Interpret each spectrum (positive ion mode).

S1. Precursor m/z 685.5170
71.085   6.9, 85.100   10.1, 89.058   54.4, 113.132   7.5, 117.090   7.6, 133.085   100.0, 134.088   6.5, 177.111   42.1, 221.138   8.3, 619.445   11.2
[M+H]+ of C35H72O12; a weak lead is CCCCCCCCCCCCCOCCOCCOCCOCCOCCOCCOCCOCCOCCOCCOCCO or something close to it. Likely class: Organooxygen compounds. (p = 0.50). Retention time: 6.8 min.
Chance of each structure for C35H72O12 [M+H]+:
- CCCCCCCCCCCCCOCCOCCOCCOCCOCCOCCOCCOCCOCCOCCOCCO, p=0.42
- CC(C)CCCCCCCCCCOCCOCCOCCOCCOCCOCCOCCOCCOCCOCCOCCO, p=0.05
- other, p=0.53
Peak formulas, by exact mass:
- m/z 71.085 C5H11+
- m/z 85.100 C6H13+
- m/z 89.058 C4H9O2+
- m/z 113.132 C8H17+
- m/z 117.090 C6H13O2+
- m/z 133.085 C6H13O3+
- m/z 177.111 C8H17O4+
- m/z 221.138 C10H21O5+
- m/z 619.445 C33H63O10+ (C2H10O2 lost)

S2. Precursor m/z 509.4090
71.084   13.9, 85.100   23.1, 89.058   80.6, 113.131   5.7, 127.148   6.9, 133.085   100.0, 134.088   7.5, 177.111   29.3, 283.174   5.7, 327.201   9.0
Likely formula C27H56O8 ([M+H]+, ion C27H57O8+). This scan alone may not settle the call. (p = 0.80). Retention time: 6.8 min.
Chance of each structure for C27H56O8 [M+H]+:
- CCCCCCCCCCCCCOCCOCCOCCOCCOCCOCCOCCO, p=0.09
- CC(C)CCCCCCCCCCOCCOCCOCCOCCOCCOCCOCCO, p=0.07
- other, p=0.84
Peak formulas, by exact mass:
- m/z 71.084 C5H11+
- m/z 85.100 C6H13+
- m/z 113.131 C8H17+
- m/z 127.148 C9H19+
- m/z 283.174 C12H27O7+
- m/z 327.201 C14H31O8+

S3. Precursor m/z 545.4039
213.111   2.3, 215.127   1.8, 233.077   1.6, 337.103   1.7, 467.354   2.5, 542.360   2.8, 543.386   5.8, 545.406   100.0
Tentative composition C28H58NaO8+. This ion alone may not settle the call. Retention time: 7.6 min.

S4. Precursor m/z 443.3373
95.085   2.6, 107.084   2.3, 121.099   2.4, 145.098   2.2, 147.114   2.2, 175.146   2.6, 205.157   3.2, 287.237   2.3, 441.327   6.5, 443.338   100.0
Likely formula C23H48O6 ([M+Na]+, ion C23H48NaO6+). This ion alone may not settle the call. (p = 0.76). Retention time: 7.2 min.
Peak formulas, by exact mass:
- m/z 287.237 C20H31O+
- m/z 443.338 precursor

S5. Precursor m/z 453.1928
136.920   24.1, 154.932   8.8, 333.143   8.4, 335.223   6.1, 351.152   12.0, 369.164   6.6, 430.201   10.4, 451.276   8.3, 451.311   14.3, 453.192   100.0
Tentative composition C24H30NaO7+. This scan alone may not settle the call. Retention time: 6.3 min.

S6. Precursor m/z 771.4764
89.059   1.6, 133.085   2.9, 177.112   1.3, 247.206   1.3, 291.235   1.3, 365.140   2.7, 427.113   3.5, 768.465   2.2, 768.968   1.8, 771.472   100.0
Fragments with one fitting formula: 89.059 C4H9O2+. Commonly read as 89.059 (polyethylene glycol unit), though other structures fit. Retention time: 6.4 min.

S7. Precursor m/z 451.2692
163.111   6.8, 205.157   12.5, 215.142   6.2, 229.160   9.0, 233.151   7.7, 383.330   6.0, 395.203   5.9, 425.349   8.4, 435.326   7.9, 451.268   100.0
Tentative composition C25H39O7+. (p = 0.58). Retention time: 7.4 min.
Chance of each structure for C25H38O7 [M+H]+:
- Laserpitin, CC=C(C)C(=O)OC1CC(C)(O)C(=O)C(OC(=O)C(C)=CC)C2(C)CCC(O)(C(C)C)C12, p=0.38
- CC=C(C)C(=O)OC1CC2(C)OC2C(OC(=O)C(C)=CC)C2(C)C(O)CC(O)(C(C)C)C12, p=0.04
- other, p=0.58
Peak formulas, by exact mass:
- m/z 163.111 C11H15O+
- m/z 205.157 C14H21O+
- m/z 215.142 C15H19O+
- m/z 229.160 C16H21O+
- m/z 395.203 C21H31O7+ (C4H8 lost)
- m/z 451.268 precursor

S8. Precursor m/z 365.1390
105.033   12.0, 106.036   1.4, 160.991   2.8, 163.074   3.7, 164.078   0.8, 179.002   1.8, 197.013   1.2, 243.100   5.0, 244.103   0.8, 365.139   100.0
Tentatively Di(propylene glycol) dibenzoate, CC(COCC(C)OC(=O)c1ccccc1)OC(=O)c1ccccc1 (C20H22O5, [M+Na]+). (p = 0.55). Retention time: 6.3 min.
Chance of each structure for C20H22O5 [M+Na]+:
- Di(propylene glycol) dibenzoate, CC(COCC(C)OC(=O)c1ccccc1)OC(=O)c1ccccc1, p=0.55
- 2-(2-benzoyloxypropoxy)propyl benzoate, CC(COC(=O)c1ccccc1)OCC(C)OC(=O)c1ccccc1, p=0.16
- 2-(1-benzoyloxypropan-2-yloxy)propyl benzoate, CC(COC(=O)c1ccccc1)OC(C)COC(=O)c1ccccc1, p=0.07
- other, p=0.22

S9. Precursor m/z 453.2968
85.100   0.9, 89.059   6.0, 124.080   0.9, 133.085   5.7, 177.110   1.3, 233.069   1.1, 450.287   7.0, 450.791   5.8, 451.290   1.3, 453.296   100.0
Fragments with one fitting formula: 89.059 C4H9O2+, 85.100 C6H13+. Commonly read as 89.059 (polyethylene glycol unit), though other structures fit. Retention time: 6.7 min.

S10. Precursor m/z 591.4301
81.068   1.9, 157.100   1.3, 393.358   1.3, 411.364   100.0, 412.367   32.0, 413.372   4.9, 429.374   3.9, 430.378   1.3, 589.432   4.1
Likely formula C35H58O7 ([M+H]+, ion C35H59O7+). This scan alone may not settle the call. (p = 0.77). Retention time: 7.5 min.
Chance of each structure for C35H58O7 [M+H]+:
- CCC(CCC(C)C1CCC2C3C(=O)C=C4CC(OC5OC(CO)C(O)C(O)C5O)CCC4(C)C3CCC12C)C(C)C, p=0.34
- other, p=0.66
Peak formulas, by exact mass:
- m/z 411.364 C29H47O+

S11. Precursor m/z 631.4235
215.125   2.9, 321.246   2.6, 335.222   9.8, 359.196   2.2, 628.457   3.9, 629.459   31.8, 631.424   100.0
Tentative composition C35H60NaO8+. This ion alone may not settle the call. Retention time: 7.7 min.

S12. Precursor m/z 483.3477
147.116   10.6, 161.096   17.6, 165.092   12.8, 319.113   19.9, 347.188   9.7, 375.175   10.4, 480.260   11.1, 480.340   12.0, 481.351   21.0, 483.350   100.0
Tentative composition C29H48NaO4+. This ion alone may not settle the call. Retention time: 7.5 min.

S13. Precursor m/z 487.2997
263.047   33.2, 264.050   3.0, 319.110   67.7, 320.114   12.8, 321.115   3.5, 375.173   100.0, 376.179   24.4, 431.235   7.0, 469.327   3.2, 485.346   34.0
Tentatively CC(C)(C)c1cc2c(c(C(C)(C)C)c1)OP(=O)(O)Oc1c(cc(C(C)(C)C)cc1C(C)(C)C)C2 (C29H43O4P, [M+H]+). (p = 0.57). Retention time: 7.4 min.
Chance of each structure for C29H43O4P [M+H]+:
- CC(C)(C)c1cc2c(c(C(C)(C)C)c1)OP(=O)(O)Oc1c(cc(C(C)(C)C)cc1C(C)(C)C)C2, p=0.57
- other, p=0.43
Peak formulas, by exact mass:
- m/z 319.110 C17H20O4P+
- m/z 375.173 C21H28O4P+
- m/z 431.235 C25H36O4P+ (C4H8 lost)

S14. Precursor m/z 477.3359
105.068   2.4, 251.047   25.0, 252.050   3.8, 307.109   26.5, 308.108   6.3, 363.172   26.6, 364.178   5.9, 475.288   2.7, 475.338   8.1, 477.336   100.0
Tentative composition C30H46NaO3+. This ion alone may not settle the call. Retention time: 7.6 min.

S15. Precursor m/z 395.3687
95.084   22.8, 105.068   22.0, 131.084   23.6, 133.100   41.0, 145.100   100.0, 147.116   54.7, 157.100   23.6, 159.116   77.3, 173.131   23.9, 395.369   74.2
Tentative composition C29H47+. Likely class: Steroids and steroid derivatives. (p = 0.88). Retention time: 7.3 min.
Chance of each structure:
- Ikshusterol, CCC(CCC(C)C1CCC2C3C(O)C=C4CC(O)CCC4(C)C3CCC12C)C(C)C as [M+H-2H2O]+, p=0.19
- Stigmast-4-ene-3,6-diol, CCC(CCC(C)C1CCC2C3CC(O)C4=CC(O)CCC4(C)C3CCC12C)C(C)C as [M+H-2H2O]+, p=0.04
- CCC(CCC(C)C1CCC2C3C=CC4=CC=CCC4(C)C3CCC12C)C(C)C as [M+H]+, p=0.04
- other, p=0.73
Peak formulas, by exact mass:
- m/z 95.084 C7H11+
- m/z 105.068 C8H9+
- m/z 131.084 C10H11+
- m/z 133.100 C10H13+
- m/z 145.100 C11H13+
- m/z 147.116 C11H15+
- m/z 157.100 C12H13+
- m/z 159.116 C12H15+
- m/z 173.131 C13H17+
- m/z 395.369 precursor

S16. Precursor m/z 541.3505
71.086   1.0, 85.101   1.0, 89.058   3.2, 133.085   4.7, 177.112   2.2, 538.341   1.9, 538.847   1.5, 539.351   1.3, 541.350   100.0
Candidate ion formulas, none certain: C26H54O9P+ 0.18. Fragments with one fitting formula: 89.058 C4H9O2+, 85.101 C6H13+, 71.086 C5H11+. Commonly read as 89.058 (polyethylene glycol unit), though other structures fit. Retention time: 6.6 min.

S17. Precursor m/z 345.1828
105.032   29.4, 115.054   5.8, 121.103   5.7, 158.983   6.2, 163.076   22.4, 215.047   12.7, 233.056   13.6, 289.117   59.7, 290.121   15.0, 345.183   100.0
Likely formula C15H31O5P ([M+Na]+, ion C15H31NaO5P+). Likely class: Organic phosphonic acids and derivatives. (p = 0.76). Retention time: 6.1 min.
Chance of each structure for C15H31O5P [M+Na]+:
- butyl 3-dibutoxyphosphorylpropanoate, CCCCOC(=O)CCP(=O)(OCCCC)OCCCC, p=0.46
- butyl 2-dibutoxyphosphorylpropanoate, CCCCOC(=O)C(C)P(=O)(OCCCC)OCCCC, p=0.07
- other, p=0.47
Peak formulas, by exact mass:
- m/z 115.054 C9H7+
- m/z 121.103 C9H13+
- m/z 163.076 C10H11O2+
- m/z 215.047 C7H13NaO4P+
- m/z 233.056 C7H15NaO5P+
- m/z 289.117 C11H23NaO5P+ (C4H8 lost)
- m/z 345.183 precursor

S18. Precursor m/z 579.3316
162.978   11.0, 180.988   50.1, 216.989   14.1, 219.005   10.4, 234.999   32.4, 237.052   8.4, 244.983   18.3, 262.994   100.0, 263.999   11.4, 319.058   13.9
Tentative composition C28H52O10P+. This scan alone may not settle the call. (p = 0.56). Retention time: 7.8 min.
Chance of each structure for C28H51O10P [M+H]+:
- CCCCOC(=O)CC(C(=O)OCCCC)P(=O)(OCCCC)C(CC(=O)OCCCC)C(=O)OCCCC (in silico), p=0.10
- other, p=0.90
Peak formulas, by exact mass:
- m/z 162.978 C4H4O5P+
- m/z 180.988 C4H6O6P+
- m/z 216.989 C7H6O6P+
- m/z 219.005 C7H8O6P+
- m/z 234.999 C7H8O7P+
- m/z 237.052 C8H14O6P+
- m/z 244.983 C8H6O7P+
- m/z 262.994 C8H8O8P+

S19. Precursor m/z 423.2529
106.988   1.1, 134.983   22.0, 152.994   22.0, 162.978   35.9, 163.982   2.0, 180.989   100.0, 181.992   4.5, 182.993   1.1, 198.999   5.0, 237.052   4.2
Tentatively dibutyl 2-dibutoxyphosphorylbutanedioate, CCCCOC(=O)CC(C(=O)OCCCC)P(=O)(OCCCC)OCCCC (C20H39O7P, [M+H]+). (p = 0.64). Retention time: 7.0 min.
Chance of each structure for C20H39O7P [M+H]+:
- dibutyl 2-dibutoxyphosphorylbutanedioate, CCCCOC(=O)CC(C(=O)OCCCC)P(=O)(OCCCC)OCCCC, p=0.64
- other, p=0.36
Peak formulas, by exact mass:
- m/z 134.983 C3H4O4P+
- m/z 152.994 C3H6O5P+
- m/z 162.978 C4H4O5P+
- m/z 180.989 C4H6O6P+
- m/z 198.999 C4H8O7P+
- m/z 237.052 C8H14O6P+

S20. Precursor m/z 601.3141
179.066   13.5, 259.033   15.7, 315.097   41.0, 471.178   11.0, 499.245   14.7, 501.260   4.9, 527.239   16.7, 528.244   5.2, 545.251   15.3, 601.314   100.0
Likely formula C28H51O10P ([M+Na]+, ion C28H51NaO10P+). This scan alone may not settle the call. (p = 0.78). Retention time: 7.7 min.
Peak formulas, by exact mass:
- m/z 179.066 C8H12NaO3+
- m/z 471.178 C20H33NaO9P+
- m/z 527.239 C24H41NaO9P+ (C4H10O lost)
- m/z 545.251 C24H43NaO10P+ (C4H8 lost)
- m/z 601.314 precursor

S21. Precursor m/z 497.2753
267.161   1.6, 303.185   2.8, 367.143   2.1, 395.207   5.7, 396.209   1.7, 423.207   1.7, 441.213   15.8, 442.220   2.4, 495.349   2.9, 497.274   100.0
Likely formula C24H42O9 ([M+Na]+, ion C24H42NaO9+). This ion alone may not settle the call. (p = 0.81). Retention time: 7.2 min.
Peak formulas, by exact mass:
- m/z 267.161 C15H23O4+
- m/z 441.213 C20H34NaO9+ (C4H8 lost)
- m/z 497.274 precursor

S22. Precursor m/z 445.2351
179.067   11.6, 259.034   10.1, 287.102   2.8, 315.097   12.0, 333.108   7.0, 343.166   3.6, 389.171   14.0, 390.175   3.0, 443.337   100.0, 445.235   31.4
Tentative composition C20H39NaO7P+. Retention time: 7.0 min.

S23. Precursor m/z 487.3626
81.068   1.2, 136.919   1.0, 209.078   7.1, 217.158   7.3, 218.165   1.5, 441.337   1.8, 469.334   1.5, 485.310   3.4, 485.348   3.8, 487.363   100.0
Likely formula C25H52O7 ([M+Na]+, ion C25H52NaO7+). Likely class: Organooxygen compounds. This ion alone may not settle the call. (p = 0.80). Retention time: 7.2 min.

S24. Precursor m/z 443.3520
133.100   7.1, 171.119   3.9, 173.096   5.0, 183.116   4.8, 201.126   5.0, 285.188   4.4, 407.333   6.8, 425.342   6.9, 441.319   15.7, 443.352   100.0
Tentative composition C29H47O3+. (p = 0.83). Retention time: 7.4 min.
Peak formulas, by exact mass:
- m/z 133.100 C10H13+
- m/z 171.119 C13H15+
- m/z 173.096 C12H13O+
- m/z 183.116 C14H15+
- m/z 201.126 C14H17O+
- m/z 285.188 C19H25O2+
- m/z 407.333 C29H43O+ (2 H2O lost)
- m/z 425.342 C29H45O2+ (H2O lost)
- m/z 443.352 precursor

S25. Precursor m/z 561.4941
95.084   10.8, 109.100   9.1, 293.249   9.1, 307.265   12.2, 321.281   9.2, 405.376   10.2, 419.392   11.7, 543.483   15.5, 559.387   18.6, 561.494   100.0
Tentative composition C36H65O4+. Likely class: Fatty Acyls. (p = 0.76). Retention time: 6.3 min.
Peak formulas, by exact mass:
- m/z 95.084 C7H11+
- m/z 109.100 C8H13+
- m/z 293.249 C19H33O2+
- m/z 307.265 C20H35O2+
- m/z 321.281 C21H37O2+
- m/z 405.376 C27H49O2+
- m/z 419.392 C28H51O2+
- m/z 543.483 C36H63O3+ (H2O lost)
- m/z 561.494 precursor

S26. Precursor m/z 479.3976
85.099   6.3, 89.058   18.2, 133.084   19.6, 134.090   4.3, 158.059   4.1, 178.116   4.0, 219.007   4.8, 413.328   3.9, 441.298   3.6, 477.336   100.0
Tentative composition C26H55O7+. Much of the strong signal is not assigned to this ion. Retention time: 7.1 min.

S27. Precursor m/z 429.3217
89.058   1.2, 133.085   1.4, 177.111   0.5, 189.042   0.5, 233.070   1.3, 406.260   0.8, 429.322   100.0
Composition C24H45O6+; not identified further. This scan alone may not settle the call. (p = 0.95). Retention time: 6.7 min.

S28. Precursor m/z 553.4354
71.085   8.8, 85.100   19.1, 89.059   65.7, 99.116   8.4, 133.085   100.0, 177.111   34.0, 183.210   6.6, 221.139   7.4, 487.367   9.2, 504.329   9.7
Likely formula C29H60O9 ([M+H]+, ion C29H61O9+). This scan alone may not settle the call. (p = 0.81). Retention time: 6.9 min.
Chance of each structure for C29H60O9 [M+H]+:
- CCCCCCCCCCCCCOCCOCCOCCOCCOCCOCCOCCOCCO, p=0.29
- CC(C)CCCCCCCCCCOCCOCCOCCOCCOCCOCCOCCOCCO, p=0.04
- other, p=0.67
Peak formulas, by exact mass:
- m/z 71.085 C5H11+
- m/z 85.100 C6H13+
- m/z 89.059 C4H9O2+
- m/z 99.116 C7H15+
- m/z 133.085 C6H13O3+
- m/z 177.111 C8H17O4+
- m/z 183.210 C13H27+
- m/z 221.139 C10H21O5+
- m/z 487.367 C27H51O7+ (C2H10O2 lost)

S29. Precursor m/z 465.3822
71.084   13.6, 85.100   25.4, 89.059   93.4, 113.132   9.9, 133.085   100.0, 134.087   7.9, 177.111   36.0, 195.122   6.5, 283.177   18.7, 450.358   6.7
[M+H]+ of C25H52O7; a weak lead is CCCCCCCCCCCCCOCCOCCOCCOCCOCCOCCO or something close to it. (p = 0.50). Retention time: 6.9 min.
Chance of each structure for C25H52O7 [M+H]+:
- CCCCCCCCCCCCCOCCOCCOCCOCCOCCOCCO, p=0.42
- CC(C)CCCCCCCCCCOCCOCCOCCOCCOCCOCCO, p=0.05
- other, p=0.53
Peak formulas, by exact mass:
- m/z 85.100 C6H13+
- m/z 113.132 C8H17+
- m/z 195.122 C8H19O5+
- m/z 283.177 C12H27O7+

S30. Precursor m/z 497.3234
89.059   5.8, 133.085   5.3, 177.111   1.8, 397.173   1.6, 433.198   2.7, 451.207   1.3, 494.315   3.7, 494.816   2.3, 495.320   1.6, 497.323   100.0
Fragments with one fitting formula: 89.059 C4H9O2+. Commonly read as 89.059 (polyethylene glycol unit), though other structures fit. Retention time: 6.6 min.

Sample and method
Sample origin: Homo sapiens
MS platform: maXis
Treatment: before probiotic supplement
Method: C18 RP-UHPLC, positive, Bruker maXis Impact
Clinical group: pregnant
Material: rectal swab
Dataset: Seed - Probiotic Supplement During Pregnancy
